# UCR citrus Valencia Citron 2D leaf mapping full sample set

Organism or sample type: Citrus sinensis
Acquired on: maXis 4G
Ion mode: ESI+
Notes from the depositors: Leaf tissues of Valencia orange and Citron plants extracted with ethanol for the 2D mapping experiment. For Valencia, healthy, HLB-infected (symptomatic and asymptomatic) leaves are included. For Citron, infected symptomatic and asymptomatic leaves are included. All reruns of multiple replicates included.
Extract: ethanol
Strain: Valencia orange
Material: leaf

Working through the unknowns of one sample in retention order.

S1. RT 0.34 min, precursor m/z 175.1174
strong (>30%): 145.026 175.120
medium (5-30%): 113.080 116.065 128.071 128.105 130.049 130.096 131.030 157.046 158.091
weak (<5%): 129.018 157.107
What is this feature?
The ion is C6H15N4O2+. A better scan would help confirm this.

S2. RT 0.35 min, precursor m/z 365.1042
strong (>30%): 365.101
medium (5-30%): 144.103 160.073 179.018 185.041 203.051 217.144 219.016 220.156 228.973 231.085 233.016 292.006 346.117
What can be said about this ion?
Precursor loses C6H10O5 to 203.051, C6H12O6 to 185.041.

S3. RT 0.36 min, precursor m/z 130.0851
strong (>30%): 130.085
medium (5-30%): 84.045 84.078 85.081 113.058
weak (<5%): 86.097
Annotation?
Tentative composition C6H12NO2+. A better scan would help confirm this.

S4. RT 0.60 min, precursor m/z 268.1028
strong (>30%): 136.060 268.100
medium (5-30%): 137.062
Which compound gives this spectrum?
[M+H]+ of C10H13N5O4; a weak lead is Adenosine, Nc1ncnc2c1ncn2C1OC(CO)C(O)C1O or something close to it. A better scan would help confirm this. (p = 0.61).
Possible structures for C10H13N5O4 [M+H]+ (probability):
Adenosine, Nc1ncnc2c1ncn2C1OC(CO)C(O)C1O, p=0.27
not listed, p=0.73

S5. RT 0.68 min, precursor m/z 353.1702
strong (>30%): 148.073 160.076 [C10H10NO+] 353.169 [C17H25N2O6+ (precursor)]
medium (5-30%): 106.036 160.995 177.056 191.117 [C11H15N2O+] 192.119 205.014 310.134 315.148 322.119 323.130 335.337
Identity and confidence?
[M+H]+ of C17H24N2O6; a weak lead is CNCCc1c[nH]c2ccc(OC3OC(CO)C(O)C(O)C3O)cc12 or something close to it. A better scan would help confirm this. (p = 0.54).
Possible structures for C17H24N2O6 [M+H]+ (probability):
CNCCc1c[nH]c2ccc(OC3OC(CO)C(O)C(O)C3O)cc12, p=0.54
not listed, p=0.46

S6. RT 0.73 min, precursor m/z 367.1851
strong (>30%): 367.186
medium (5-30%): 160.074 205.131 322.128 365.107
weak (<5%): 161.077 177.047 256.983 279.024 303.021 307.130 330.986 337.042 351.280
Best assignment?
Tentative composition C18H27N2O6+.

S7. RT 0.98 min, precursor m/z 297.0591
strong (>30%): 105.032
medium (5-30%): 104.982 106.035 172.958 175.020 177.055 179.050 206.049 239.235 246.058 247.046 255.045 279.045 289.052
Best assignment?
Tentative composition C13H13O8+. A better scan would help confirm this.

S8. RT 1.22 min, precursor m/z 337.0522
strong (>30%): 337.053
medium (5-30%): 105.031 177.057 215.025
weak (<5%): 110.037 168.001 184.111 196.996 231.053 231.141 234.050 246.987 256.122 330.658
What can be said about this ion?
Tentative composition C16H15Cl2N2O2+. A better scan would help confirm this.
